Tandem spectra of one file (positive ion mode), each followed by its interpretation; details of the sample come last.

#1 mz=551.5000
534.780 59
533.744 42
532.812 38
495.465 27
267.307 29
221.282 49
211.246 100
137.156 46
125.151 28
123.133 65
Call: Tentative composition C35H67O4+. This scan alone may not settle the call. Retention 70.6 min.

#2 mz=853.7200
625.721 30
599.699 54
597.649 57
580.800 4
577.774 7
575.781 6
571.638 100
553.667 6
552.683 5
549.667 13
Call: Composition C53H98NaO6+; not identified further. This scan alone may not settle the call. Retention 70.7 min.

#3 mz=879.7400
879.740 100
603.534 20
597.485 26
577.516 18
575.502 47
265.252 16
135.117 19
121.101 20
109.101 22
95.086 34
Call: Likely formula C55H100O6 ([M+Na]+, ion C55H100NaO6+). Class: Glycerolipids. Retention 70.9 min.
Peak assignments: 879.740 C55H100NaO6+ (precursor); 265.252 C18H33O+; 135.117 C10H15+; 121.101 C9H13+; 109.101 C8H13+; 95.086 C7H11+

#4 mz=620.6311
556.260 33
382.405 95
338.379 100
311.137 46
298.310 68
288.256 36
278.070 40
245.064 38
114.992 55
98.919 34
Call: Likely the lipid Cer 41:0;O2 (C41H83NO3, [M+H-H2O]+). Retention 71.0 min.

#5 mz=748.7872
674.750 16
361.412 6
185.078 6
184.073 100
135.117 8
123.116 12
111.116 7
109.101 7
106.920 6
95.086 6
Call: Low-mass fragments fit 135.117 C10H15+, 123.116 C9H15+, 111.116 C8H15+, 109.101 C8H13+, 95.086 C7H11+. Retention 71.0 min.

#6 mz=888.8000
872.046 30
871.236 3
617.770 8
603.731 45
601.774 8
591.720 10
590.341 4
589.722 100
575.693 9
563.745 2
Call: Tentative composition C56H106NO6+. Retention 71.1 min.

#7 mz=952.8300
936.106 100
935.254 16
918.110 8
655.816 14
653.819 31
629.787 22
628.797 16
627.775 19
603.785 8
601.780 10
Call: Tentative composition C61H110NO6+. Much of the strong signal is not assigned to this ion. Retention 71.2 min.

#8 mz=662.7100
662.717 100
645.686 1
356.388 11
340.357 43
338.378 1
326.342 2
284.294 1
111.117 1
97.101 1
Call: Tentative composition C45H92NO+. Retention 71.2 min.
Candidates for C45H91NO [M+H]+, with the chance of each: 0.17 CCCCCCCCCCCCCCCCCCCCCCCNC(=O)CCCCCCCCCCCCCCCCCCCCC (in silico); 0.83 other
Peak assignments: 662.717 C45H92NO+ (precursor); 356.388 C23H50NO+; 340.357 C22H46NO+; 326.342 C21H44NO+

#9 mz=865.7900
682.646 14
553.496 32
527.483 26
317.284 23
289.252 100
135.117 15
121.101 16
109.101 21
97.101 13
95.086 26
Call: Low-mass fragments fit 135.117 C10H15+, 121.101 C9H13+, 109.101 C8H13+, 97.101 C7H13+, 95.086 C7H11+. Retention 71.2 min.

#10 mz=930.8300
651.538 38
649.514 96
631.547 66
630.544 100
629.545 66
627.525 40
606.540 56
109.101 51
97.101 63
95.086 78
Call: Low-mass fragments fit 109.101 C8H13+, 97.101 C7H13+, 95.086 C7H11+. Retention 71.2 min.

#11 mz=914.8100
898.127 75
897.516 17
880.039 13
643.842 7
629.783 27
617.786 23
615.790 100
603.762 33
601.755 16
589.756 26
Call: Tentative composition C58H108NO6+. This scan alone may not settle the call. Retention 71.2 min.

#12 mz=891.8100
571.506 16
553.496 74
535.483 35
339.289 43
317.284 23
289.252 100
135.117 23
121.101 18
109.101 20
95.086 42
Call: Low-mass fragments fit 135.117 C10H15+, 121.101 C9H13+, 109.101 C8H13+, 95.086 C7H11+. Retention 71.3 min.

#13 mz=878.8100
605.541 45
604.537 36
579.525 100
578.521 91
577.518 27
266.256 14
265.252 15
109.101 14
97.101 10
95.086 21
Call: Low-mass fragments fit 109.101 C8H13+, 97.101 C7H13+, 95.086 C7H11+. Retention 71.3 min.

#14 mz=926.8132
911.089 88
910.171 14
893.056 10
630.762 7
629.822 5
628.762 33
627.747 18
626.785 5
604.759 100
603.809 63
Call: Tentative composition C59H108NO6+. Much of the strong signal is not assigned to this ion. Retention 71.4 min.

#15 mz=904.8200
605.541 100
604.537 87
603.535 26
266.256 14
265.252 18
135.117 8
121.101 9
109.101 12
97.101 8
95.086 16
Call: Tentative composition C57H108NO6+. What was isolated is the M+2 isotope of that ion. Retention 71.4 min.

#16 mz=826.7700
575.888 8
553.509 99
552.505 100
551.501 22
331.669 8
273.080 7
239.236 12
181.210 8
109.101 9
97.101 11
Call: Low-mass fragments fit 109.101 C8H13+, 97.101 C7H13+. Retention 71.4 min.

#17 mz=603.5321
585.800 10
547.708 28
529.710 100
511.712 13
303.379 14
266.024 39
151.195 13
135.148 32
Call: Composition C39H71O4+; not identified further. This scan alone may not settle the call. Retention 71.5 min.

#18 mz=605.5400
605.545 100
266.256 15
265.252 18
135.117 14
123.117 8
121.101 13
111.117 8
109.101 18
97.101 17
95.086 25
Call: Tentative composition C39H71O4+. Retention 71.6 min.

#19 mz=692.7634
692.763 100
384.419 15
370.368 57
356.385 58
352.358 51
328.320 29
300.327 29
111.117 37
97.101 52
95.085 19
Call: Low-mass fragments fit 111.117 C8H15+, 97.101 C7H13+, 95.085 C7H11+. Retention 71.6 min.

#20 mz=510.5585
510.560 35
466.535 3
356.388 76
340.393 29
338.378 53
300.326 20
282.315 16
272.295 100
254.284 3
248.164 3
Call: Likely formula C34H72NO ([M]+, ion C34H72NO+). Retention 71.6 min.
Candidates for C34H72NO [M]+, with the chance of each: 0.14 CCCCCCCCCCCCCCCCC[N+](CCO)(CCCC)CCCCCCCCCCC (in silico); 0.86 other
Peak assignments: 510.560 C34H72NO+ (precursor); 356.388 C23H50NO+; 340.393 C23H50N+; 338.378 C23H48N+; 300.326 C19H42NO+; 282.315 C19H40N+; 272.295 C17H38NO+

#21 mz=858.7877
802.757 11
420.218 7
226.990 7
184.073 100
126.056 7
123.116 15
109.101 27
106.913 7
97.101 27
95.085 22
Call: Low-mass fragments fit 123.116 C9H15+, 109.101 C8H13+, 97.101 C7H13+, 95.085 C7H11+. Retention 71.7 min.

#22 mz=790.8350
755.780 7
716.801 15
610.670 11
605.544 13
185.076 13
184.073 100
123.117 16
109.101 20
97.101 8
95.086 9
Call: Low-mass fragments fit 123.117 C9H15+, 109.101 C8H13+, 97.101 C7H13+, 95.086 C7H11+. Retention 71.7 min.

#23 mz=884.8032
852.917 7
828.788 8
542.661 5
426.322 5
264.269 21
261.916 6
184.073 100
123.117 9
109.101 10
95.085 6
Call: Low-mass fragments fit 123.117 C9H15+, 109.101 C8H13+, 95.085 C7H11+. Retention 71.8 min.

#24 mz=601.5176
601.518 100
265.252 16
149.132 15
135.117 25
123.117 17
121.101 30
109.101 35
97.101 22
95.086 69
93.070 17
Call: Likely formula C39H70O5 ([M+H-H2O]+, ion C39H69O4+). Retention 71.9 min.
Peak assignments: 601.518 C39H69O4+ (precursor); 265.252 C18H33O+; 149.132 C11H17+; 135.117 C10H15+; 123.117 C9H15+; 121.101 C9H13+; 109.101 C8H13+; 97.101 C7H13+; 95.086 C7H11+; 93.070 C7H9+

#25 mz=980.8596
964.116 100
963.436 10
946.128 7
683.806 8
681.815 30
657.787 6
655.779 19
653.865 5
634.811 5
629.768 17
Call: Tentative composition C63H114NO6+. This scan alone may not settle the call. Much of the strong signal is not assigned to this ion. Retention 71.9 min.

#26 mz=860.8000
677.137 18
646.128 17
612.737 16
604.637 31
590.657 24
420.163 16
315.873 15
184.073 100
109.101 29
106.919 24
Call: Low-mass fragments fit 109.101 C8H13+. Retention 71.9 min.

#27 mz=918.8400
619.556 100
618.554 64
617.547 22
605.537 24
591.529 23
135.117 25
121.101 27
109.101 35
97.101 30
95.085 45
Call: Tentative composition C58H112NO6+. Class: Glycerolipids. This scan alone may not settle the call. Retention 71.9 min.
Peak assignments: 619.556 C39H73NO4+•; 617.547 C40H73O4+; 605.537 C38H71NO4+•; 135.117 C10H15+; 121.101 C9H13+; 109.101 C8H13+; 97.101 C7H13+; 95.085 C7H11+

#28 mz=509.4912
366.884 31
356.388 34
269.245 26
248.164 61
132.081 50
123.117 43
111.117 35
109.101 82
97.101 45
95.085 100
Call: Tentative composition C33H65O3+. This scan alone may not settle the call. Retention 71.9 min.

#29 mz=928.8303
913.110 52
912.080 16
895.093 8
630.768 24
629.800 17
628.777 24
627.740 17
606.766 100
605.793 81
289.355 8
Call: Tentative composition C59H110NO6+. This scan alone may not settle the call. Retention 72.0 min.

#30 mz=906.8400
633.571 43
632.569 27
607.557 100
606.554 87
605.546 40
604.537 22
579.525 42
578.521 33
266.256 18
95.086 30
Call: Tentative composition C57H112NO6+. This scan alone may not settle the call. Retention 72.0 min.
Peak assignments: 633.571 C40H75NO4+•; 605.546 C39H73O4+; 95.086 C7H11+

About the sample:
Organism: Homo sapiens
Acquired on: LTQ Orbitrap Velos
Material: primary human airway epithelial cells
Method: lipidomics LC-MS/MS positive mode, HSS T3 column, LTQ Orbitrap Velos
Time: 48 h
Treatment: mock infection
Project: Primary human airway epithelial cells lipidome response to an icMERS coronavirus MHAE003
